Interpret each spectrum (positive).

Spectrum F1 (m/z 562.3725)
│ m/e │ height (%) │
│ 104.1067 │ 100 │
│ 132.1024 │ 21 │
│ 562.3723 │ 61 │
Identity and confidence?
Tentatively LDGCC 22:6, CCC=CCC=CCC=CCC=CCC=CCC=CCCC(=O)OCC(O)COC(OCC[N+](C)(C)C)C(=O)[O-] or a related isomer (C32H51NO7, [M+H]+). Likely class: Glycerolipids. RT = 12.9 min.
Peak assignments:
104.1067: C5H14NO+
132.1024: C6H14NO2+
562.3723: C32H52NO7+ precursor
Structure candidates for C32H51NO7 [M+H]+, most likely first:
LDGCC 22:6, CCC=CCC=CCC=CCC=CCC=CCC=CCCC(=O)OCC(O)COC(OCC[N+](C)(C)C)C(=O)[O-], p=66%
CCC=CCC=CCC=CCC=CCC=CCC=CCCC(=O)OC(CO)COC(OCC[N+](C)(C)C)C(=O)[O-] (in silico), p=3%
other, p=31%

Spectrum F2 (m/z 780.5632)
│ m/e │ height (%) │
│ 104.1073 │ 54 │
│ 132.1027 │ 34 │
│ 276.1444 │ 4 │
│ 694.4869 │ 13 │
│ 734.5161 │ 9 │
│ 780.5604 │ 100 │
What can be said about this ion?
Mass differences fit C2H6O to 734.5161. Low-mass fragments fit 132.1027 C6H14NO2+, 104.1073 C5H14NO+. RT = 18.2 min

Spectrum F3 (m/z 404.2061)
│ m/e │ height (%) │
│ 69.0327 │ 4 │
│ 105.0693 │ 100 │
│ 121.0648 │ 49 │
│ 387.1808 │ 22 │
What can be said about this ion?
Likely formula C22H26O6 ([M+NH4]+, ion C22H30NO6+). RT = 10.4 min.
Peak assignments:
69.0327: C4H5O+
105.0693: C8H9+
121.0648: C8H9O+
387.1808: C22H27O6+
Structure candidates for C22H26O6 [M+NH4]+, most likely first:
Cc1ccc(C2OC3COC(c4ccc(C)cc4)OC3C(C(O)CO)O2)cc1, p=14%
other, p=86%

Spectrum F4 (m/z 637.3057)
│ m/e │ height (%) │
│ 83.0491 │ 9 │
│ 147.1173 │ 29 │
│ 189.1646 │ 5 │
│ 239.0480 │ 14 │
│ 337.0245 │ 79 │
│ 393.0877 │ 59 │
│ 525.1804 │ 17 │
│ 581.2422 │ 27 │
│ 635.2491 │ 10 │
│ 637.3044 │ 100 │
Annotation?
[M+H]+ of C33H50O8P2; best candidate, uncertain: CC(C)(C)c1ccc(OP2(=O)OCC3(CO2)COP(=O)(Oc2ccc(C(C)(C)C)cc2C(C)(C)C)OC3)c(C(C)(C)C)c1. RT = 16.9 min.
Peak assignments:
83.0491: C5H7O+
147.1173: C11H15+
189.1646: C14H21+
393.0877: C15H23O8P2+
525.1804: C25H35O8P2+
581.2422: C29H43O8P2+
637.3044: C33H51O8P2+ precursor
Structure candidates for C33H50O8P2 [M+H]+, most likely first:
CC(C)(C)c1ccc(OP2(=O)OCC3(CO2)COP(=O)(Oc2ccc(C(C)(C)C)cc2C(C)(C)C)OC3)c(C(C)(C)C)c1, p=62%
other, p=38%

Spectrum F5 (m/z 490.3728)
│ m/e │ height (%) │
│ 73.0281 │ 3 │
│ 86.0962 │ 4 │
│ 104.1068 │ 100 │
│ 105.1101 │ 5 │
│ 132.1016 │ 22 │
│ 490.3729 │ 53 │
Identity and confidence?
[M+H]+ of C26H51NO7; probably LDGCC 16:0, CCCCCCCCCCCCCCCC(=O)OCC(O)COC(OCC[N+](C)(C)C)C(=O)[O-] or a near isomer. RT = 13.4 min.
Peak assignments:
86.0962: C5H12N+
104.1068: C5H14NO+
132.1016: C6H14NO2+
490.3729: C26H52NO7+ precursor
Structure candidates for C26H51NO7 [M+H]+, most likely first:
LDGCC 16:0, CCCCCCCCCCCCCCCC(=O)OCC(O)COC(OCC[N+](C)(C)C)C(=O)[O-], p=84%
other, p=16%

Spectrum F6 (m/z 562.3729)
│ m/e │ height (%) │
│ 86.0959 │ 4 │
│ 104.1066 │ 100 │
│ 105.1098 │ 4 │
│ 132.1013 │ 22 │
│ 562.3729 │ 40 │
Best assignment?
Tentatively LDGCC 22:6, CCC=CCC=CCC=CCC=CCC=CCC=CCCC(=O)OCC(O)COC(OCC[N+](C)(C)C)C(=O)[O-] or a related isomer (C32H51NO7, [M+H]+). Likely class: Glycerolipids. RT = 12.7 min.
Peak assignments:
86.0959: C5H12N+
104.1066: C5H14NO+
132.1013: C6H14NO2+
562.3729: C32H52NO7+ precursor
Structure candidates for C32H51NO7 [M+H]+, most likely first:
LDGCC 22:6, CCC=CCC=CCC=CCC=CCC=CCC=CCCC(=O)OCC(O)COC(OCC[N+](C)(C)C)C(=O)[O-], p=66%
CCC=CCC=CCC=CCC=CCC=CCC=CCCC(=O)OC(CO)COC(OCC[N+](C)(C)C)C(=O)[O-] (in silico), p=3%
other, p=31%

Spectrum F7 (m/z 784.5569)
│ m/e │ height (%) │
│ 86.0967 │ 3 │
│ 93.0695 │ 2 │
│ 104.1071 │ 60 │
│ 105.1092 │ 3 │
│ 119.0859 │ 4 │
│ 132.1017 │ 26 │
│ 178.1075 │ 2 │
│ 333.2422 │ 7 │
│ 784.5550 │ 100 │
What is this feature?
Low-mass fragments fit 119.0859 C9H11+, 104.1071 C5H14NO+, 86.0967 C5H12N+. RT = 16.4 min

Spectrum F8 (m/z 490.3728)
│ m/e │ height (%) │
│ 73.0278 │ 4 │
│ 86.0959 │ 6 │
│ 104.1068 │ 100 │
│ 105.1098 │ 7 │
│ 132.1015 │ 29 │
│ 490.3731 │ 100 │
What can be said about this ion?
[M+H]+ of C26H51NO7; probably LDGCC 16:0, CCCCCCCCCCCCCCCC(=O)OCC(O)COC(OCC[N+](C)(C)C)C(=O)[O-] or a near isomer. RT = 13.2 min.
Peak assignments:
86.0959: C5H12N+
104.1068: C5H14NO+
132.1015: C6H14NO2+
490.3731: C26H52NO7+ precursor
Structure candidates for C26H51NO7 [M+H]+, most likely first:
LDGCC 16:0, CCCCCCCCCCCCCCCC(=O)OCC(O)COC(OCC[N+](C)(C)C)C(=O)[O-], p=84%
other, p=16%

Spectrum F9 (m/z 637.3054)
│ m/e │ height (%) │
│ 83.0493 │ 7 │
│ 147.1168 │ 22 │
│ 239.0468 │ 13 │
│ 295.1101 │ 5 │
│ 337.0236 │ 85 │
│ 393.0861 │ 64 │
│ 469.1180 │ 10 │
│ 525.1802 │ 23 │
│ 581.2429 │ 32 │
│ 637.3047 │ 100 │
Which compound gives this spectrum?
Best ion formula, uncertain: C33H51O8P2+. RT = 16.7 min.
Peak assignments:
83.0493: C5H7O+
147.1168: C11H15+
393.0861: C15H23O8P2+
469.1180: C21H27O8P2+
525.1802: C25H35O8P2+
581.2429: C29H43O8P2+
637.3047: C33H51O8P2+ precursor

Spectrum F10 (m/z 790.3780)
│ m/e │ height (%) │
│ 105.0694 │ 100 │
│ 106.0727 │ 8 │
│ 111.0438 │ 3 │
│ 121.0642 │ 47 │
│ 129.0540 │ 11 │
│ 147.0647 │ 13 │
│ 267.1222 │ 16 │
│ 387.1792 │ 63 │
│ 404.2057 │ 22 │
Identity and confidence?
Likely formula C22H26O6 ([2M+NH4]+, ion C44H56NO12+). Another ion of the same compound would help confirm this. RT = 10.2 min.
Peak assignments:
105.0694: C8H9+
121.0642: C8H9O+
129.0540: C6H9O3+
147.0647: C6H11O4+
267.1222: C14H19O5+
387.1792: C22H27O6+
404.2057: C22H30NO6+

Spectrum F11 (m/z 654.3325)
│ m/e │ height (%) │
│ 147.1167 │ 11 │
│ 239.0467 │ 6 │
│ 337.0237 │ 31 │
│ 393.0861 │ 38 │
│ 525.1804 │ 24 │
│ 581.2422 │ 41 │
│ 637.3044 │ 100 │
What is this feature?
[M+NH4]+ of C33H50O8P2; best candidate, uncertain: CC(C)(C)c1ccc(OP2(=O)OCC3(CO2)COP(=O)(Oc2ccc(C(C)(C)C)cc2C(C)(C)C)OC3)c(C(C)(C)C)c1. Likely class: Organic phosphoric acids and derivatives. RT = 16.7 min.
Peak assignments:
147.1167: C11H15+
393.0861: C15H23O8P2+
525.1804: C25H35O8P2+
581.2422: C29H43O8P2+
637.3044: C33H51O8P2+
Structure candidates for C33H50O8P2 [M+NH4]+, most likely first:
CC(C)(C)c1ccc(OP2(=O)OCC3(CO2)COP(=O)(Oc2ccc(C(C)(C)C)cc2C(C)(C)C)OC3)c(C(C)(C)C)c1, p=66%
other, p=34%

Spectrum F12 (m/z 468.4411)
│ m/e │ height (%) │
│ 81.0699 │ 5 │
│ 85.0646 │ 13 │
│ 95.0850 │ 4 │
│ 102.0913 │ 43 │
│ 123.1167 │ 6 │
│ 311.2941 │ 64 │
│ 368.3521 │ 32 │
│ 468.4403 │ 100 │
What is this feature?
[M+H]+ of C29H57NO3; probably CCCCCCCCCCCCCCCCCC(=O)OCCN1C(C)(C)CC(O)CC1(C)C or a near isomer. RT = 15.9 min.
Peak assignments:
81.0699: C6H9+
85.0646: C5H9O+
95.0850: C7H11+
102.0913: C5H12NO+
123.1167: C9H15+
311.2941: C20H39O2+
368.3521: C23H46NO2+
468.4403: C29H58NO3+ precursor
Structure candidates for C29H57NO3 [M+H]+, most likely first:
CCCCCCCCCCCCCCCCCC(=O)OCCN1C(C)(C)CC(O)CC1(C)C, p=70%
other, p=30%

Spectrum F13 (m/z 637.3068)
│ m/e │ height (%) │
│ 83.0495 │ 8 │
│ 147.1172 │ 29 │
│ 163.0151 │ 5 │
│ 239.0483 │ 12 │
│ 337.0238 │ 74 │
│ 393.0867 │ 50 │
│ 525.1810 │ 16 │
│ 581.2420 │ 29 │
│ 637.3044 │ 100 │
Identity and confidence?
[M+H]+ of C33H50O8P2; best candidate, uncertain: CC(C)(C)c1ccc(OP2(=O)OCC3(CO2)COP(=O)(Oc2ccc(C(C)(C)C)cc2C(C)(C)C)OC3)c(C(C)(C)C)c1. RT = 16.9 min.
Peak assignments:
83.0495: C5H7O+
147.1172: C11H15+
163.0151: C5H8O4P+
393.0867: C15H23O8P2+
525.1810: C25H35O8P2+
581.2420: C29H43O8P2+
637.3044: C33H51O8P2+ precursor
Structure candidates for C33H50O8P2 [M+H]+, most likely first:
CC(C)(C)c1ccc(OP2(=O)OCC3(CO2)COP(=O)(Oc2ccc(C(C)(C)C)cc2C(C)(C)C)OC3)c(C(C)(C)C)c1, p=63%
other, p=37%

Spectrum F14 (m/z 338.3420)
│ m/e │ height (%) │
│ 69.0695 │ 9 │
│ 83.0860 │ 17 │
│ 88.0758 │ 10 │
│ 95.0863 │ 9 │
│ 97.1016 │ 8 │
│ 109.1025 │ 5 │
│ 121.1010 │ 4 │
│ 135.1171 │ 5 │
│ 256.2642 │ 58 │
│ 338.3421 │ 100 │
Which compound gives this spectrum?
Likely formula C22H43NO ([M+H]+, ion C22H44NO+). RT = 18.4 min.
Peak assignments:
69.0695: C5H9+
83.0860: C6H11+
88.0758: C4H10NO+
95.0863: C7H11+
97.1016: C7H13+
121.1010: C9H13+
135.1171: C10H15+
256.2642: C16H34NO+
338.3421: C22H44NO+ precursor
Structure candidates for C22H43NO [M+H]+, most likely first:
N-cyclohexylhexadecanamide, CCCCCCCCCCCCCCCC(=O)NC1CCCCC1, p=11%
other, p=89%

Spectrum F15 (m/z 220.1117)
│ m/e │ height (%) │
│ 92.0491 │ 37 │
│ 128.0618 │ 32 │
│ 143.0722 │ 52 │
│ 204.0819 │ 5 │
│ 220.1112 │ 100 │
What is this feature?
[M+H]+ of C16H13N, probably N-Phenyl-1-naphthylamine, c1ccc(Nc2cccc3ccccc23)cc1. Likely class: Naphthalenes. RT = 12.8 min.
Peak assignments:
92.0491: C6H6N+
204.0819: C15H10N+
220.1112: C16H14N+ precursor
Structure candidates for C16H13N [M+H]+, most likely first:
N-Phenyl-1-naphthylamine, c1ccc(Nc2cccc3ccccc23)cc1, p=70%
N-Phenyl-2-naphthylamine, c1ccc(Nc2ccc3ccccc3c2)cc1, p=11%
other, p=19%

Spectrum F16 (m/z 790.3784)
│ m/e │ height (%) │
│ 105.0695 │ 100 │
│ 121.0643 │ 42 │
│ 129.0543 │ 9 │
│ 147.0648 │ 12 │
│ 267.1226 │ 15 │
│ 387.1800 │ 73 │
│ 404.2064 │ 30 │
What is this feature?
Likely formula C22H26O6 ([2M+NH4]+, ion C44H56NO12+). Another ion of the same compound would help confirm this. RT = 10.2 min.
Peak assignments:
105.0695: C8H9+
121.0643: C8H9O+
129.0543: C6H9O3+
147.0648: C6H11O4+
267.1226: C14H19O5+
387.1800: C22H27O6+
404.2064: C22H30NO6+

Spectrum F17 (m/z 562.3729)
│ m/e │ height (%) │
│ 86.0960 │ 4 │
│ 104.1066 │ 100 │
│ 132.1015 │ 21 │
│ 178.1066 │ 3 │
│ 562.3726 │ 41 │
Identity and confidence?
Tentatively LDGCC 22:6, CCC=CCC=CCC=CCC=CCC=CCC=CCCC(=O)OCC(O)COC(OCC[N+](C)(C)C)C(=O)[O-] or a related isomer (C32H51NO7, [M+H]+). Likely class: Glycerolipids. RT = 12.7 min.
Peak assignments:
104.1066: C5H14NO+
132.1015: C6H14NO2+
562.3726: C32H52NO7+ precursor
Structure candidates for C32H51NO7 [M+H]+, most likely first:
LDGCC 22:6, CCC=CCC=CCC=CCC=CCC=CCC=CCCC(=O)OCC(O)COC(OCC[N+](C)(C)C)C(=O)[O-], p=67%
CCC=CCC=CCC=CCC=CCC=CCC=CCCC(=O)OC(CO)COC(OCC[N+](C)(C)C)C(=O)[O-] (in silico), p=3%
other, p=30%

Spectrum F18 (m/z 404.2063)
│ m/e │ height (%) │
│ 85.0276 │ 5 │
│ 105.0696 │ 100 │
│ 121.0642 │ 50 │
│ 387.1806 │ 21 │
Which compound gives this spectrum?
Likely formula C22H26O6 ([M+NH4]+, ion C22H30NO6+). RT = 10.4 min.
Peak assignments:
85.0276: C4H5O2+
105.0696: C8H9+
121.0642: C8H9O+
387.1806: C22H27O6+
Structure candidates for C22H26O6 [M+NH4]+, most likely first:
Cc1ccc(C2OC3COC(c4ccc(C)cc4)OC3C(C(O)CO)O2)cc1, p=14%
other, p=86%

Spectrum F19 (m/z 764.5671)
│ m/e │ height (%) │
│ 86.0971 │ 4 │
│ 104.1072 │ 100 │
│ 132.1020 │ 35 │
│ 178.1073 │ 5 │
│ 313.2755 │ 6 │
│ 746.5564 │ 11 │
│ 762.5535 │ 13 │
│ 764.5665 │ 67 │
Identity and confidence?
Mass differences fit H2O to 746.5564. Low-mass fragments fit 104.1072 C5H14NO+. RT = 18.4 min

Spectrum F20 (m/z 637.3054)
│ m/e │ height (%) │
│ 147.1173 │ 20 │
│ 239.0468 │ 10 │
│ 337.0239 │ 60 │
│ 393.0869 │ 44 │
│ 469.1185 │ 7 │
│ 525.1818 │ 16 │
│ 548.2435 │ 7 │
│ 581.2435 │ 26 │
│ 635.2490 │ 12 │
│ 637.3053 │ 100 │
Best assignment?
[M+H]+ of C33H50O8P2; best candidate, uncertain: CC(C)(C)c1ccc(OP2(=O)OCC3(CO2)COP(=O)(Oc2ccc(C(C)(C)C)cc2C(C)(C)C)OC3)c(C(C)(C)C)c1. RT = 16.9 min.
Peak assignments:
147.1173: C11H15+
393.0869: C15H23O8P2+
469.1185: C21H27O8P2+
525.1818: C25H35O8P2+
581.2435: C29H43O8P2+
637.3053: C33H51O8P2+ precursor
Structure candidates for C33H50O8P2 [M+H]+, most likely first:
CC(C)(C)c1ccc(OP2(=O)OCC3(CO2)COP(=O)(Oc2ccc(C(C)(C)C)cc2C(C)(C)C)OC3)c(C(C)(C)C)c1, p=63%
other, p=37%

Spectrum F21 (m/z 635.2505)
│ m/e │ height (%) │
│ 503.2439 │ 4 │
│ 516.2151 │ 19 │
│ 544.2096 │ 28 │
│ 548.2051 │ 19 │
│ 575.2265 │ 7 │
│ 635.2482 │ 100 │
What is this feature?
Ranked ion formulas (unconfirmed): C35H39O11+ (score 0.15, explains 100%). Mass differences fit C2H4O2 to 575.2265. RT = 16.1 min

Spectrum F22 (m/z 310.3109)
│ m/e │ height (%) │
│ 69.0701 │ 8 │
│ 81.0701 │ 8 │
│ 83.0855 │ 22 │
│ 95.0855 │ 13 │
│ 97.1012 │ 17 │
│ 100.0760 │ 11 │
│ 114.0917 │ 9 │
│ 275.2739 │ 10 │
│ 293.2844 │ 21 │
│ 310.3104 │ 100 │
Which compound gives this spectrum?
A weak lead: FA 20:1 amide, C20H39NO, [M+H]+. RT = 17.4 min.
Peak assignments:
69.0701: C5H9+
81.0701: C6H9+
83.0855: C6H11+
95.0855: C7H11+
97.1012: C7H13+
100.0760: C5H10NO+
114.0917: C6H12NO+
275.2739: C20H35+
293.2844: C20H37O+
310.3104: C20H40NO+ precursor

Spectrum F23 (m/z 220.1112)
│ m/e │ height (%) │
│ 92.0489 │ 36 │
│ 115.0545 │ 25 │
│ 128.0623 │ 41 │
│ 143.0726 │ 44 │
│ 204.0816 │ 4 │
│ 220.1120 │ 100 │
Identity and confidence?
[M+H]+ of C16H13N; best candidate, uncertain: N-Phenyl-1-naphthylamine, c1ccc(Nc2cccc3ccccc23)cc1. Likely class: Naphthalenes. RT = 12.8 min.
Peak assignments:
92.0489: C6H6N+
115.0545: C9H7+
204.0816: C15H10N+
220.1120: C16H14N+ precursor
Structure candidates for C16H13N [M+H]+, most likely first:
N-Phenyl-1-naphthylamine, c1ccc(Nc2cccc3ccccc23)cc1, p=69%
N-Phenyl-2-naphthylamine, c1ccc(Nc2ccc3ccccc3c2)cc1, p=11%
other, p=20%

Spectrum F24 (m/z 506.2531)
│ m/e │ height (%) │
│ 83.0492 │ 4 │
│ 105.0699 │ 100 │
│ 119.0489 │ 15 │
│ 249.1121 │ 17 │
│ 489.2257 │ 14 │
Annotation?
Likely formula C30H32O6 ([M+NH4]+, ion C30H36NO6+). RT = 15.2 min.
Peak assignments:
83.0492: C5H7O+
105.0699: C8H9+
119.0489: C8H7O+
249.1121: C14H17O4+
489.2257: C30H33O6+
Structure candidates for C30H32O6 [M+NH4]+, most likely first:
Cc1ccc(C2OCC(C3OC(c4ccc(C)cc4)OC4COC(c5ccc(C)cc5)OC43)O2)cc1, p=11%
other, p=89%

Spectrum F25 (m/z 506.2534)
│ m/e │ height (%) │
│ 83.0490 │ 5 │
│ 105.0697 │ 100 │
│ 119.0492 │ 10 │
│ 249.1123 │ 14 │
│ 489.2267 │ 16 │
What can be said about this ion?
Likely formula C30H32O6 ([M+NH4]+, ion C30H36NO6+). RT = 15.2 min.
Peak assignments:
83.0490: C5H7O+
105.0697: C8H9+
119.0492: C8H7O+
249.1123: C14H17O4+
489.2267: C30H33O6+
Structure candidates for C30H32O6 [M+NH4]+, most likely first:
Cc1ccc(C2OCC(C3OC(c4ccc(C)cc4)OC4COC(c5ccc(C)cc5)OC43)O2)cc1, p=11%
other, p=89%

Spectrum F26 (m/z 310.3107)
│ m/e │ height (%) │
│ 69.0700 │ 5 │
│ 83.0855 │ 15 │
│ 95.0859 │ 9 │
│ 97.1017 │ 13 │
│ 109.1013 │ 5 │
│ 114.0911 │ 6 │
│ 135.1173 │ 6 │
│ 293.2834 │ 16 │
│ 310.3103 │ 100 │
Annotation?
A weak lead: FA 20:1 amide, C20H39NO, [M+H]+. RT = 17.4 min.
Peak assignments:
69.0700: C5H9+
83.0855: C6H11+
95.0859: C7H11+
97.1017: C7H13+
109.1013: C8H13+
114.0911: C6H12NO+
135.1173: C10H15+
293.2834: C20H37O+
310.3103: C20H40NO+ precursor

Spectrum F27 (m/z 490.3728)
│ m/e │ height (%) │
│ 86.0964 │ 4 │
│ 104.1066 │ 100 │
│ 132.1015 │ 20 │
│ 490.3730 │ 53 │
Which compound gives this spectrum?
[M+H]+ of C26H51NO7; probably LDGCC 16:0, CCCCCCCCCCCCCCCC(=O)OCC(O)COC(OCC[N+](C)(C)C)C(=O)[O-] or a near isomer. RT = 13.4 min.
Peak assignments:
104.1066: C5H14NO+
132.1015: C6H14NO2+
490.3730: C26H52NO7+ precursor
Structure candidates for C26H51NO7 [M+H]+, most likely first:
LDGCC 16:0, CCCCCCCCCCCCCCCC(=O)OCC(O)COC(OCC[N+](C)(C)C)C(=O)[O-], p=84%
other, p=16%

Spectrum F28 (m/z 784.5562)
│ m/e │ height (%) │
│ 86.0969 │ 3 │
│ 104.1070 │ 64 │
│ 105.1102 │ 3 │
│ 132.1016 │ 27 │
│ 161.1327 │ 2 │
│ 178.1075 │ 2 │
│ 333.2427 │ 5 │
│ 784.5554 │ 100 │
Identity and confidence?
Low-mass fragments fit 104.1070 C5H14NO+, 86.0969 C5H12N+. RT = 16.5 min

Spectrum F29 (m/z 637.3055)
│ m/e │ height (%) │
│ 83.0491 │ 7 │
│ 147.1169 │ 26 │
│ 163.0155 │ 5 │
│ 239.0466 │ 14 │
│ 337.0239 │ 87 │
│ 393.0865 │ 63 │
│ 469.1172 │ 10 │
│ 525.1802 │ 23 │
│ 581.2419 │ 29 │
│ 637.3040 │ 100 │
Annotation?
Best ion formula, uncertain: C33H51O8P2+. RT = 16.6 min.
Peak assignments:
83.0491: C5H7O+
147.1169: C11H15+
163.0155: C5H8O4P+
393.0865: C15H23O8P2+
469.1172: C21H27O8P2+
525.1802: C25H35O8P2+
581.2419: C29H43O8P2+
637.3040: C33H51O8P2+ precursor

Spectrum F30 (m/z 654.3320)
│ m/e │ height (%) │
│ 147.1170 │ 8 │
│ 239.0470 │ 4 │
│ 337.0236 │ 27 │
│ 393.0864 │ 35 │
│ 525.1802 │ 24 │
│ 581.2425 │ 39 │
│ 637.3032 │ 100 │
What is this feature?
[M+NH4]+ of C33H50O8P2; best candidate, uncertain: CC(C)(C)c1ccc(OP2(=O)OCC3(CO2)COP(=O)(Oc2ccc(C(C)(C)C)cc2C(C)(C)C)OC3)c(C(C)(C)C)c1. RT = 16.7 min.
Peak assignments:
147.1170: C11H15+
393.0864: C15H23O8P2+
525.1802: C25H35O8P2+
581.2425: C29H43O8P2+
637.3032: C33H51O8P2+
Structure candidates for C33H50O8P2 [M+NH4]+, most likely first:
CC(C)(C)c1ccc(OP2(=O)OCC3(CO2)COP(=O)(Oc2ccc(C(C)(C)C)cc2C(C)(C)C)OC3)c(C(C)(C)C)c1, p=62%
other, p=38%

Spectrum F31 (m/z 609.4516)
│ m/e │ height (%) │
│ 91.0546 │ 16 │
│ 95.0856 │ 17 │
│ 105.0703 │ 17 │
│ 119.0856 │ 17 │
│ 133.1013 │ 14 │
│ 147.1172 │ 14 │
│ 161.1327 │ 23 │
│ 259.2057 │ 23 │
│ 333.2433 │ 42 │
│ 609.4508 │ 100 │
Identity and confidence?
Best ion formula, uncertain: C39H61O5+. RT = 17.1 min.
Peak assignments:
91.0546: C7H7+
95.0856: C7H11+
105.0703: C8H9+
119.0856: C9H11+
133.1013: C10H13+
147.1172: C11H15+
161.1327: C12H17+
259.2057: C18H27O+
333.2433: C21H33O3+
609.4508: C39H61O5+ precursor

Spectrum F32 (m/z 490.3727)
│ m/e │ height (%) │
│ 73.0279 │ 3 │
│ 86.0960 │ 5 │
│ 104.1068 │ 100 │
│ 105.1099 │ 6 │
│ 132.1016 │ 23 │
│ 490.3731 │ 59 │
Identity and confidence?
[M+H]+ of C26H51NO7; probably LDGCC 16:0, CCCCCCCCCCCCCCCC(=O)OCC(O)COC(OCC[N+](C)(C)C)C(=O)[O-] or a near isomer. RT = 13.4 min.
Peak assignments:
86.0960: C5H12N+
104.1068: C5H14NO+
132.1016: C6H14NO2+
490.3731: C26H52NO7+ precursor
Structure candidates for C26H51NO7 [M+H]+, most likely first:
LDGCC 16:0, CCCCCCCCCCCCCCCC(=O)OCC(O)COC(OCC[N+](C)(C)C)C(=O)[O-], p=84%
other, p=16%

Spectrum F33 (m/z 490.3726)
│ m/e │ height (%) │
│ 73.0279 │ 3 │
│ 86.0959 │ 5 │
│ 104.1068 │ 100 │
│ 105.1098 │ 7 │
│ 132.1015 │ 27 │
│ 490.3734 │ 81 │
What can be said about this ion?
[M+H]+ of C26H51NO7; probably LDGCC 16:0, CCCCCCCCCCCCCCCC(=O)OCC(O)COC(OCC[N+](C)(C)C)C(=O)[O-] or a near isomer. RT = 13.1 min.
Peak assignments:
86.0959: C5H12N+
104.1068: C5H14NO+
132.1015: C6H14NO2+
490.3734: C26H52NO7+ precursor
Structure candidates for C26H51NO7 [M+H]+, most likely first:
LDGCC 16:0, CCCCCCCCCCCCCCCC(=O)OCC(O)COC(OCC[N+](C)(C)C)C(=O)[O-], p=84%
other, p=16%

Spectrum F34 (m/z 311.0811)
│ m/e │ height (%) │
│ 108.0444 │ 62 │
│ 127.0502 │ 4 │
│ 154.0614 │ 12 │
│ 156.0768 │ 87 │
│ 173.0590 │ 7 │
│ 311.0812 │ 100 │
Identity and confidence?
[M+H]+ of C12H14N4O4S, probably Sulfadimethoxine, COc1cc(NS(=O)(=O)c2ccc(N)cc2)nc(OC)n1. Likely class: Benzene and substituted derivatives. RT = 7.0 min.
Peak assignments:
108.0444: C6H6NO+
127.0502: C5H7N2O2+
154.0614: C6H8N3O2+
156.0768: C6H10N3O2+
311.0812: C12H15N4O4S+ precursor
Structure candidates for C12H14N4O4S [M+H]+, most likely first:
Sulfadimethoxine, COc1cc(NS(=O)(=O)c2ccc(N)cc2)nc(OC)n1, p=81%
Sulfadoxine, COc1ncnc(NS(=O)(=O)c2ccc(N)cc2)c1OC, p=10%
sulphamoprine, COc1cc(OC)nc(NS(=O)(=O)c2ccc(N)cc2)n1, p=6%
other, p=3%

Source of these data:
Sample origin: Symbiodiniaceae
Mass spectrometer: impact II
Preparation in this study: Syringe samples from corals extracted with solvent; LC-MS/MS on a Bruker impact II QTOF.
Material: cultured algae
Project: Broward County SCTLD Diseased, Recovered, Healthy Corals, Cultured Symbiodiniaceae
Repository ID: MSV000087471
